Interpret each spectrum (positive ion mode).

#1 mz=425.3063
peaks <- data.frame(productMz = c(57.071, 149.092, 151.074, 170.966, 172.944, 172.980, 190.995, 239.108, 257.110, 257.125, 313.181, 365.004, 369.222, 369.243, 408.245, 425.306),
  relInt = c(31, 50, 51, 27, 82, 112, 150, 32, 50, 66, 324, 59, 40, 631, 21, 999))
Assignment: Ion formula probably C28H41O3+. This scan alone may not settle the call. (p = 0.71). RT = 310 s.
Annotated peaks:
- m/z 425.306 precursor
- m/z 369.243 C24H33O3+ (loss of C4H8)
- m/z 313.181 C20H25O3+
- m/z 239.108 C16H15O2+
- m/z 57.071 C4H9+

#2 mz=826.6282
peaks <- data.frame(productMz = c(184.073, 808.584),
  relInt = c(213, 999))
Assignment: Ion formula probably C47H89NO8P+. Much of the strong signal is not assigned to this ion. RT = 329 s

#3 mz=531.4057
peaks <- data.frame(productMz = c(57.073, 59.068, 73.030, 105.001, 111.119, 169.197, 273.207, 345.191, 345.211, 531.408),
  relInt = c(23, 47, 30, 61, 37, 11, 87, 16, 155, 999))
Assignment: [M+H]+ of C30H58O5S; a weak lead is CCCCCCCCCCCCOC(=O)CCSCCC(=O)OCCCCCCC(O)CCCCC or something close to it. (p = 0.61). RT = 359 s.
Annotated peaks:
- m/z 531.408 precursor
- m/z 345.211 C18H33O4S+
- m/z 273.207 C15H29O4+
- m/z 105.001 C3H5O2S+
Candidates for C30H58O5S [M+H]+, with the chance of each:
- Didodecyl 3,3'-sulphinylbispropionate, CCCCCCCCCCCCOC(=O)CC[S+]([O-])CCC(=O)OCCCCCCCCCCCC, p=0.30
- CCCCCCCCCCCCOC(=O)CCSCCC(=O)OCCCCCCC(O)CCCCC, p=0.08
- none of these, p=0.62

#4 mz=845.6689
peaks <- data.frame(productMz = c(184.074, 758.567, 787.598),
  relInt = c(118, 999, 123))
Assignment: Ion formula probably C47H94N2O8P+. RT = 385 s.
Annotated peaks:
- m/z 787.598 C43H84N2O8P+ (loss of C4H10)
- m/z 758.567 C42H81NO8P+ (loss of C5H13N)
- m/z 184.074 C5H15NO4P+

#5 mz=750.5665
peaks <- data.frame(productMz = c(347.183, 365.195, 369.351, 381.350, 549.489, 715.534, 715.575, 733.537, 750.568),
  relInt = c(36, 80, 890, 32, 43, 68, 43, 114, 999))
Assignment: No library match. Candidate ion formulas, none certain: C39H80N3O8S+ 0.13. RT = 441 s

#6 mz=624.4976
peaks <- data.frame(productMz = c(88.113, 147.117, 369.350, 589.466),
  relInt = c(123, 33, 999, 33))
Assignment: Ion formula probably C38H67NNaO4+. This ion alone may not settle the call. (p = 0.74). RT = 443 s.
Annotated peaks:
- m/z 88.113 C5H14N+

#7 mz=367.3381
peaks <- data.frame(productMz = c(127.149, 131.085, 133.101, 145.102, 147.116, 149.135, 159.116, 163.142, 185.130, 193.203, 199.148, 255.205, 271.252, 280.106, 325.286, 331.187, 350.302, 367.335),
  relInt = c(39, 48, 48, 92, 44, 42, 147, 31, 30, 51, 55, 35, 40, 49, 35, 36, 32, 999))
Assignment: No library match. No formula scored well. Low-mass fragments fit 159.116 C12H15+, 145.102 C11H13+, 133.101 C10H13+, 131.085 C10H11+, 127.149 C9H19+. RT = 445 s

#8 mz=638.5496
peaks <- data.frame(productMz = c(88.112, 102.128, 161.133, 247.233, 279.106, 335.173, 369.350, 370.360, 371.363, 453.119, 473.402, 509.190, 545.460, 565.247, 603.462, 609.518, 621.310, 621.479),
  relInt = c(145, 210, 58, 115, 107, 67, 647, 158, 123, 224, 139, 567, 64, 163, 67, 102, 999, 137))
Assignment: Ion formula probably C42H72NO3+. This scan alone may not settle the call. RT = 446 s

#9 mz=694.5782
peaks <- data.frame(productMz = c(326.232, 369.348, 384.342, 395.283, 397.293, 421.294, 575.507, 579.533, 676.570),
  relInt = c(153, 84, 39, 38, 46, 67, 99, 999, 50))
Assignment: Ion formula probably C45H76NO4+. This ion alone may not settle the call. (p = 0.78). RT = 446 s.
Annotated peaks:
- m/z 676.570 C45H74NO3+ (loss of H2O)
- m/z 579.533 C37H71O4+
- m/z 326.232 C18H32NO4+

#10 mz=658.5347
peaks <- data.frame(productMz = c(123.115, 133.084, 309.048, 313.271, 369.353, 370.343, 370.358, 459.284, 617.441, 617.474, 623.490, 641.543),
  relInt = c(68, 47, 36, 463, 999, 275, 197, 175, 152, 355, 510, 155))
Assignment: Ion formula probably C39H73NNaO5+. This ion alone may not settle the call. RT = 453 s

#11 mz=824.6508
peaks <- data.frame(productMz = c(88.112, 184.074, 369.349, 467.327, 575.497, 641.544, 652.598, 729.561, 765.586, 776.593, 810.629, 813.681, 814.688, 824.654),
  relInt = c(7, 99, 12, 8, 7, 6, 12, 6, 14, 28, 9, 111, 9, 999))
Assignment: Ion formula probably C48H91NO7P+. RT = 462 s

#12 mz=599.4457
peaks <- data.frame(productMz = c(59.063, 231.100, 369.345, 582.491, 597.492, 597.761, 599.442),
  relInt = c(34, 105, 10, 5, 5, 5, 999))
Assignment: Ion C39H60NaO3+, likely [M+Na]+ of C39H60O3; structure open. This ion alone may not settle the call. (p = 0.79). RT = 482 s.
Annotated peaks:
- m/z 599.442 precursor
- m/z 231.100 C12H16NaO3+

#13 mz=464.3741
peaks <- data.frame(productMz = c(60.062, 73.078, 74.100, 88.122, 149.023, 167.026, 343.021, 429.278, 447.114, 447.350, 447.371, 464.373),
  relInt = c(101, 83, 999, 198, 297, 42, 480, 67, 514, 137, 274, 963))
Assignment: Ion formula probably C28H50NO4+. RT = 489 s

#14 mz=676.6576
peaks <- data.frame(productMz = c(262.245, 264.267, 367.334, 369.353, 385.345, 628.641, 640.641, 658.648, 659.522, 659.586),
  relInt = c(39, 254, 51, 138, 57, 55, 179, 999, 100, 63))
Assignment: Tentatively the lipid Cer 44:2;O2 (C44H85NO3, [M+H]+). This scan alone may not settle the call. (p = 0.55). RT = 541 s.
Annotated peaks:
- m/z 658.648 C44H84NO2+ (loss of H2O)
- m/z 640.641 C44H82NO+ (loss of 2 H2O)
- m/z 628.641 C43H82NO+ (loss of CH4O2)
- m/z 369.353 C27H45+

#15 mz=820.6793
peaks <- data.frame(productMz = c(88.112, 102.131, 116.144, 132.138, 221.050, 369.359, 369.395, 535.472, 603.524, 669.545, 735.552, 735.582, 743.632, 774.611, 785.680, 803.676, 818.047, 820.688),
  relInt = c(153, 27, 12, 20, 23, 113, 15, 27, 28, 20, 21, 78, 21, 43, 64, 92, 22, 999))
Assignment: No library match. No formula scored well. Low-mass fragments fit 132.138 C7H18NO+, 116.144 C7H18N+, 88.112 C5H14N+. RT = 549 s

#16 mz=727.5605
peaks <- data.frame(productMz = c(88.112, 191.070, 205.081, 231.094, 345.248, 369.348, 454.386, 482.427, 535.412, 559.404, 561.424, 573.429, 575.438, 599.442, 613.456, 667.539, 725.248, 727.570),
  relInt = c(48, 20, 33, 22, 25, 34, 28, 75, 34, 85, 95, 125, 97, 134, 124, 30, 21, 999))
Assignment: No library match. No formula scored well. Losses from the precursor: C2H4O2 to 667.539. Low-mass fragments fit 88.112 C5H14N+. RT = 577 s

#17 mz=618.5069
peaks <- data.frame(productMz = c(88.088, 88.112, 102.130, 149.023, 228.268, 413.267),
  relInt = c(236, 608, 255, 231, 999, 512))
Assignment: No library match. Candidate ion formulas, none certain: C38H68NO5+ 0.15. Low-mass fragments fit 88.112 C5H14N+, 88.088 C3H10N3+. RT = 579 s

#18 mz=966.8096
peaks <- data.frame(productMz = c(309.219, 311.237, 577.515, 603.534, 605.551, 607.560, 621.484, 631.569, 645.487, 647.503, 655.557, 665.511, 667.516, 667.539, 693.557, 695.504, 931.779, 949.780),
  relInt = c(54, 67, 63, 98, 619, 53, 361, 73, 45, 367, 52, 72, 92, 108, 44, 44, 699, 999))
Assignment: Ion formula probably C59H109NNaO7+. This ion alone may not settle the call. (p = 0.89). RT = 585 s.
Annotated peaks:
- m/z 949.780 C59H106NaO7+ (loss of NH3)
- m/z 665.511 C41H70NaO5+
- m/z 631.569 C41H75O4+
- m/z 621.484 C39H66NaO4+
- m/z 577.515 C35H70NaO4+
- m/z 311.237 C22H31O+
- m/z 309.219 C20H30NaO+

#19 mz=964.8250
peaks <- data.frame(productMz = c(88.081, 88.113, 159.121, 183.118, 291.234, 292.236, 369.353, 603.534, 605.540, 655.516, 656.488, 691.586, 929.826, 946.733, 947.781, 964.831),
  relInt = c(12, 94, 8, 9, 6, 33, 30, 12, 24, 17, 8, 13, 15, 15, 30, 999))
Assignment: Ion formula probably C62H110NO6+. Class: Glycerolipids. This scan alone may not settle the call. (p = 0.85). RT = 598 s.
Annotated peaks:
- m/z 964.831 precursor
- m/z 929.826 C62H107NO4+•
- m/z 691.586 C43H79O6+
- m/z 656.488 C40H66NO6+
- m/z 655.516 C41H69NO5+•
- m/z 605.540 C38H71NO4+•
- m/z 603.534 C39H71O4+
- m/z 369.353 C27H45+
- m/z 291.234 C19H31O2+

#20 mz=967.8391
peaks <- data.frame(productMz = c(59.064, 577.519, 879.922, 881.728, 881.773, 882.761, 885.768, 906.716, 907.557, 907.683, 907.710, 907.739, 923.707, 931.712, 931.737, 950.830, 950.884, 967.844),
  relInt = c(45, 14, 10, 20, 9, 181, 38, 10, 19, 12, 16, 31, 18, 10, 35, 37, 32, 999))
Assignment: Ion formula probably C61H111N2O6+. This ion alone may not settle the call. RT = 636 s

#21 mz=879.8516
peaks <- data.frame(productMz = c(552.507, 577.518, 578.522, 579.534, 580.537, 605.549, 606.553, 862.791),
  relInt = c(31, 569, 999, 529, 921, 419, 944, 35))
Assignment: Ion formula probably C55H111N2O5+. This ion alone may not settle the call. RT = 653 s

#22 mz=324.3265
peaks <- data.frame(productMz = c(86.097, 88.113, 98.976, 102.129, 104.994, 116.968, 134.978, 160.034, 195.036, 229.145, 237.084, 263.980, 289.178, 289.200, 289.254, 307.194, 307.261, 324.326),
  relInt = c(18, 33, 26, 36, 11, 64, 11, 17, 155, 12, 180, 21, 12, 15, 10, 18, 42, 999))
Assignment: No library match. No formula scored well. Low-mass fragments fit 88.113 C5H14N+, 86.097 C5H12N+. RT = 740 s

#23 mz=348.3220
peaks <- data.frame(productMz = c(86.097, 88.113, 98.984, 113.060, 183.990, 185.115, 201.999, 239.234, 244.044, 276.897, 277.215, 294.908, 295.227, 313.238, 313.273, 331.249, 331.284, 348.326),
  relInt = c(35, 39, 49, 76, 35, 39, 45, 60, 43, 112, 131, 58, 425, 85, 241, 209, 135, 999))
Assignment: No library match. No formula scored well. Low-mass fragments fit 113.060 C6H9O2+, 88.113 C5H14N+, 86.097 C5H12N+. RT = 781 s

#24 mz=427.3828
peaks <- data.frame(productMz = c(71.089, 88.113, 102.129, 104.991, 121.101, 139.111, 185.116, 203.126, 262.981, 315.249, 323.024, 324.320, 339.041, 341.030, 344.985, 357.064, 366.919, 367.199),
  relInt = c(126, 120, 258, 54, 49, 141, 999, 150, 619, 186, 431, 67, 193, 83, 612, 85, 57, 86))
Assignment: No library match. No formula scored well. Low-mass fragments fit 102.129 C6H16N+, 88.113 C5H14N+. RT = 784 s

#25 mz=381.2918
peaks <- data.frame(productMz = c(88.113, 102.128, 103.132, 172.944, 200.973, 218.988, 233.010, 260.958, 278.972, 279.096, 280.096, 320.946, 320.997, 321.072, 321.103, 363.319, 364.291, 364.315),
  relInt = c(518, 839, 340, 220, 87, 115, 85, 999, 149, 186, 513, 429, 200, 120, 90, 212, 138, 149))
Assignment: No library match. No formula scored well. Low-mass fragments fit 102.128 C6H16N+, 88.113 C5H14N+. RT = 855 s

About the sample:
Sample origin: Rattus norvegicus
Time: 52 weeks of diet
Feeding state: Fed
Genotype: low capacity runner
Treatment: ad libitum feeding
Method: reversed phase LC-QTOF
Material: plasma
Project: Metabolomics Workbench ST000758 - GNPS - Effects of caloric restriction in HCR/LCR rats
